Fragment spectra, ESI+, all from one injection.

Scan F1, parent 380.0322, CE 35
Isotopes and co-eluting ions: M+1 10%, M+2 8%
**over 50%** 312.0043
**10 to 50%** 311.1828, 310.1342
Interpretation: Reads as inorganic or metal-containing ion. This scan alone may not settle the call. It comes off at 1804 s.

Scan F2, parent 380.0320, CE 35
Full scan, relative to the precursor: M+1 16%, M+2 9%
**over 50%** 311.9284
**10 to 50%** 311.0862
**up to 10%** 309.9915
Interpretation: Reads as inorganic or metal-containing ion. This scan alone may not settle the call. It comes off at 1806 s.

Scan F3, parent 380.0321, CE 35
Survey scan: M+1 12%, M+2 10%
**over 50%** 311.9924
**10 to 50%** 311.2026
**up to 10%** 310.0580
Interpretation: Reads as inorganic or metal-containing ion. This scan alone may not settle the call. It comes off at 1807 s.

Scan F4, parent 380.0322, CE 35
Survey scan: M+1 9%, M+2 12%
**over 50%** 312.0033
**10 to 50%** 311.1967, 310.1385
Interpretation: Reads as inorganic or metal-containing ion. This scan alone may not settle the call. It comes off at 1809 s.

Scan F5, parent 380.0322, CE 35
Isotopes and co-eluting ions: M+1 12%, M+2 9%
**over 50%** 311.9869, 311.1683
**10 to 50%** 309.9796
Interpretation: Reads as inorganic or metal-containing ion. This scan alone may not settle the call. It comes off at 1811 s.

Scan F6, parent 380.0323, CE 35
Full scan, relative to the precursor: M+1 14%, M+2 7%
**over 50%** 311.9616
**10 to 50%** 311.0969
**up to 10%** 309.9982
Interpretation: Reads as inorganic or metal-containing ion. This scan alone may not settle the call. It comes off at 1814 s.

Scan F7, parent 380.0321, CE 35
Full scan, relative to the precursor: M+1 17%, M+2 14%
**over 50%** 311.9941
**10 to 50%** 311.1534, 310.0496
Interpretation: Reads as inorganic or metal-containing ion. This scan alone may not settle the call. It comes off at 1821 s.

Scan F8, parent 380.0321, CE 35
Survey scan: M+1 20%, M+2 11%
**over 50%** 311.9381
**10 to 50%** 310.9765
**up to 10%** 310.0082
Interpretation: Reads as inorganic or metal-containing ion. This scan alone may not settle the call. It comes off at 1823 s.

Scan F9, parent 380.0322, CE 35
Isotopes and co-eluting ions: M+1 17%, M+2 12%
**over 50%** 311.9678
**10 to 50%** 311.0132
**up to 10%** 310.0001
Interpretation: Reads as inorganic or metal-containing ion. This scan alone may not settle the call. It comes off at 1824 s.

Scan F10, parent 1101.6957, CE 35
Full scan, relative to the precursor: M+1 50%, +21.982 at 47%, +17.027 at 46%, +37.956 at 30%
**over 50%** 665.3031
**10 to 50%** 1083.5643, 1043.3040, 647.2889, 607.2459, 485.3013
**up to 10%** 892.5851, 891.4858 [C47H67N6O11+], 745.2690, 632.3889, 504.2683, 486.2907, 391.2605, 339.1726
Interpretation: Tentatively Aureobasidin A, CCC(C)C1NC(=O)C2CCCN2C(=O)C(Cc2ccccc2)N(C)C(=O)C(Cc2ccccc2)NC(=O)C(C(C)C)N(C)C(=O)C(C(C)CC)OC(=O)C(C(C)(C)O)N(C)C(=O)C(CC(C)C)NC(=O)C(C(C)C)N(C)C1=O or a related isomer (C60H92N8O11, [M+H]+). It comes off at 1826 s.
Chance of each structure for C60H92N8O11 [M+H]+: Aureobasidin A, CCC(C)C1NC(=O)C2CCCN2C(=O)C(Cc2ccccc2)N(C)C(=O)C(Cc2ccccc2)NC(=O)C(C(C)C)N(C)C(=O)C(C(C)CC)OC(=O)C(C(C)(C)O)N(C)C(=O)C(CC(C)C)NC(=O)C(C(C)C)N(C)C1=O, p=0.56; none of these, p=0.44

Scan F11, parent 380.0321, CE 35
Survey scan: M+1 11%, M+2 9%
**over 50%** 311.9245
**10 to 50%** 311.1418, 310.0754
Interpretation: Reads as inorganic or metal-containing ion. It comes off at 1826 s.

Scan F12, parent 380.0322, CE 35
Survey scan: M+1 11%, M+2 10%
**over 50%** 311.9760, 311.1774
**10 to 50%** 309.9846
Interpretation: Reads as inorganic or metal-containing ion. This scan alone may not settle the call. It comes off at 1828 s.

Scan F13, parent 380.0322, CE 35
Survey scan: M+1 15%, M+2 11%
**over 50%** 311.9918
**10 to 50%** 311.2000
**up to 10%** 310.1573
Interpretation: Reads as inorganic or metal-containing ion. This scan alone may not settle the call. It comes off at 1830 s.

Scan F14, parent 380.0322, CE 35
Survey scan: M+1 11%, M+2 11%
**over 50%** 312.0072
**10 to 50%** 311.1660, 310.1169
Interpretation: Reads as inorganic or metal-containing ion. This scan alone may not settle the call. It comes off at 1831 s.

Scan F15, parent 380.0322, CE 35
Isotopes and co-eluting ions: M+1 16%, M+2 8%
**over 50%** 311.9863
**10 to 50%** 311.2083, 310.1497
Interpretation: Reads as inorganic or metal-containing ion. This scan alone may not settle the call. It comes off at 1833 s.

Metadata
Study organism: Spinacia oleracea
Instrument: LTQ-FT (Thermo Fisher Scientific)
Run details: organism: Spinacia oleracea; tissue: leaf; treatment: UV cut film; cultivar: Wasesaradaakari
